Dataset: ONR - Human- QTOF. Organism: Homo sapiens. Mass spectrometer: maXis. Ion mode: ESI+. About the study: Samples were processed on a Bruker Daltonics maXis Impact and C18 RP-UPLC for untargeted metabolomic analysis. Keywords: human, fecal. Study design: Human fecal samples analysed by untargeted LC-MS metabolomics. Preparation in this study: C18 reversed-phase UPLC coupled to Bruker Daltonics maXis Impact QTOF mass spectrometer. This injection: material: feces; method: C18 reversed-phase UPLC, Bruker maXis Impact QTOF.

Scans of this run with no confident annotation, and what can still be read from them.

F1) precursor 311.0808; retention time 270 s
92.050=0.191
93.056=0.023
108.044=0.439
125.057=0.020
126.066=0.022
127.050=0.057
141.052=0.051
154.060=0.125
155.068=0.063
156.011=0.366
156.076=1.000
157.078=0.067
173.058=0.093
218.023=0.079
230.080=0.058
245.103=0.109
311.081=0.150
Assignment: Likely Sulfadimethoxine, COc1cc(NS(=O)(=O)c2ccc(N)cc2)nc(OC)n1 (C12H14N4O4S, [M+H]+). Class: Benzene and substituted derivatives. Estimated probability 0.79.
Chance of each structure for C12H14N4O4S [M+H]+: Sulfadimethoxine, COc1cc(NS(=O)(=O)c2ccc(N)cc2)nc(OC)n1, p=0.79; sulphamoprine, COc1cc(OC)nc(NS(=O)(=O)c2ccc(N)cc2)n1, p=0.09; Sulfadoxine, COc1ncnc(NS(=O)(=O)c2ccc(N)cc2)c1OC, p=0.05; not listed, p=0.07

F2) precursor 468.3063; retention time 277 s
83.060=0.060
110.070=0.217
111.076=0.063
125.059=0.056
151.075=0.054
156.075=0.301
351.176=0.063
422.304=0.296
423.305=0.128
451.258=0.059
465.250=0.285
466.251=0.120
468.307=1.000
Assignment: Best ion formula, uncertain: C24H42N3O6+. A better scan would help confirm this.

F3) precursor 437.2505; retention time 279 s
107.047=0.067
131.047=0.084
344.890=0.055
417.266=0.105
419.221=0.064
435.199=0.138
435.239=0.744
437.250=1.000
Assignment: Best ion formula, uncertain: C22H38NaO7+. A better scan would help confirm this.

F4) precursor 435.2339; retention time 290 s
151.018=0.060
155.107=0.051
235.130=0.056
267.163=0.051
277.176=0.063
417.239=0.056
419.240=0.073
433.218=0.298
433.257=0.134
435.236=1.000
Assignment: Best ion formula, uncertain: C22H36NaO7+. A better scan would help confirm this.

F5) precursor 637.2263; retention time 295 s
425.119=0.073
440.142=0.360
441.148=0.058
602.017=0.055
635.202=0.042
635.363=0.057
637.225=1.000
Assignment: Tentatively COc1ccc(C(O)C(CO)Oc2c(OC)cc(C3OCC4C(c5cc(OC)c(O)c(OC)c5)OCC34)cc2OC)cc1O or a related isomer (C32H38O12, [M+Na]+). Class: Furanoid lignans. Estimated probability 0.52.
Chance of each structure for C32H38O12 [M+Na]+: buddlenol C, COc1cc(C(O)C(CO)Oc2c(OC)cc(C3OCC4C(c5cc(OC)c(O)c(OC)c5)OCC34)cc2OC)ccc1O, p=0.30; COc1cc(C(O)C(OC)Oc2c(OC)cc(C3OCC4C(c5cc(OC)c(O)c(OC)c5)OCC34)cc2OC)ccc1O, p=0.11; COc1cc(C2OCC3C(c4cc(OC)c(OC(CO)C(O)c5cccc(O)c5OC)c(OC)c4)OCC23)cc(OC)c1O, p=0.07; COc1ccc(C(O)C(CO)Oc2c(OC)cc(C3OCC4C(c5cc(OC)c(O)c(OC)c5)OCC34)cc2OC)cc1O, p=0.07; COc1cc(C(O)C(CO)Oc2c(OC)cc(C3OC(c4cc(OC)c(O)c(OC)c4)C4COCC34)cc2OC)ccc1O, p=0.03; not listed, p=0.42

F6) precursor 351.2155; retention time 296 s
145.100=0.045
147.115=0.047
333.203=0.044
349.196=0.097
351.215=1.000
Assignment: Precursor loses H2O to 333.203. Best ion formula, uncertain: C20H31O5+. A better scan would help confirm this.

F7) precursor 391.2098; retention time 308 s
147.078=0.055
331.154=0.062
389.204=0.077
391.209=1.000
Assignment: Best ion formula, uncertain: C20H32NaO6+. A better scan would help confirm this. Estimated probability 0.87.

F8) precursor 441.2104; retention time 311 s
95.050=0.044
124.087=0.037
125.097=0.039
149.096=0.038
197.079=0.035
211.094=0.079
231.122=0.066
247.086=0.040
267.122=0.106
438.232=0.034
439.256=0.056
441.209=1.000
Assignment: Best ion formula, uncertain: C20H34NaO9+.

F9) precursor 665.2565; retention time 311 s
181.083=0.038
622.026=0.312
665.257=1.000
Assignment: Composition C34H42NaO12+; not identified further. Another ion of the same compound would help confirm this.

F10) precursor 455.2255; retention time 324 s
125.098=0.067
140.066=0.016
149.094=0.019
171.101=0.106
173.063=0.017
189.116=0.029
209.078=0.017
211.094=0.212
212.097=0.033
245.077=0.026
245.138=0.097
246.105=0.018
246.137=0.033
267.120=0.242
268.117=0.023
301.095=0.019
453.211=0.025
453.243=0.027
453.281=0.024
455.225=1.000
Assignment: Best ion formula, uncertain: C21H36NaO9+.

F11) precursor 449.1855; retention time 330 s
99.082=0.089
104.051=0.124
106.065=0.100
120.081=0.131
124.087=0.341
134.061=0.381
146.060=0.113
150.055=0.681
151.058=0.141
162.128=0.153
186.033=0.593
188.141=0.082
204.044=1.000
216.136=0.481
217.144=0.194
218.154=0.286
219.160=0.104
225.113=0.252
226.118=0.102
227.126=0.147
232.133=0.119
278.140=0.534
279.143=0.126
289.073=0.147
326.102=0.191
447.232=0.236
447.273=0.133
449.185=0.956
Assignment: Likely formula C21H28N4O5S ([M+H]+, ion C21H29N4O5S+). A better scan would help confirm this. Estimated probability 0.75.

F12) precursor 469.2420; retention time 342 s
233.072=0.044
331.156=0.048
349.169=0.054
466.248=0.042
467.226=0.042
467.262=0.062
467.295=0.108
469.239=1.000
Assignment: Composition C22H38NaO9+; not identified further. A better scan would help confirm this.

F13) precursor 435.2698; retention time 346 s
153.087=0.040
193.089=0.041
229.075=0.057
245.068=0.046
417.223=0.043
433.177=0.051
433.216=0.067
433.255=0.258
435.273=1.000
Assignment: Best ion formula, uncertain: C23H40NaO6+. A better scan would help confirm this.

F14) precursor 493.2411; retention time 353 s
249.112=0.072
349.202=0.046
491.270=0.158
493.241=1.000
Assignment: Best ion formula, uncertain: C24H38NaO9+. A better scan would help confirm this.

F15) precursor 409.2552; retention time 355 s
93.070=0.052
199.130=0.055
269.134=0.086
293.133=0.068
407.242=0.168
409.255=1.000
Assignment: Best ion formula, uncertain: C21H38NaO6+. A better scan would help confirm this.

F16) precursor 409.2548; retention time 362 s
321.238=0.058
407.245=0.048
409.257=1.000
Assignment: Best ion formula, uncertain: C21H38NaO6+. A better scan would help confirm this. Estimated probability 0.66.

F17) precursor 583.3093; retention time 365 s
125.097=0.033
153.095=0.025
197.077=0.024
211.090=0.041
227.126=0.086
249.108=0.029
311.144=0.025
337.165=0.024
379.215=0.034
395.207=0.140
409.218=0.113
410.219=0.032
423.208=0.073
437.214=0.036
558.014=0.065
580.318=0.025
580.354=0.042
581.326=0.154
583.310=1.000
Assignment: Composition C28H48NaO11+; not identified further. A better scan would help confirm this.

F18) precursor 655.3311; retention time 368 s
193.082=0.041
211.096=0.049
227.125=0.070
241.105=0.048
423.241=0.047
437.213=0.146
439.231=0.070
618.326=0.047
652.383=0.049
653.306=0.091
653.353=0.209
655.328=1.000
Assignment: Best ion formula, uncertain: C31H52NaO13+. Another ion of the same compound would help confirm this. Estimated probability 0.72.

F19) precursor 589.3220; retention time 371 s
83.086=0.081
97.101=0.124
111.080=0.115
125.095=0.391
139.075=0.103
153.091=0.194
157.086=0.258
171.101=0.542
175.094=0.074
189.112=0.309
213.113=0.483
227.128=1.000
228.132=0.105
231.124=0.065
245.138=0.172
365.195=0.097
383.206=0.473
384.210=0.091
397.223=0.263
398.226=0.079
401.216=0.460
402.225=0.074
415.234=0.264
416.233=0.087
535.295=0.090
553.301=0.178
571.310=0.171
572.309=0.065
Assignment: Precursor loses H2O to 571.310, 2 H2O to 553.301. Fragments: 401.216 C20H33O8+, 383.206 C20H31O7+, 227.128 C12H19O4+, 213.113 C11H17O4+, 171.101 C9H15O3+, 125.095 C8H13O+. Best ion formula, uncertain: C29H49O12+.
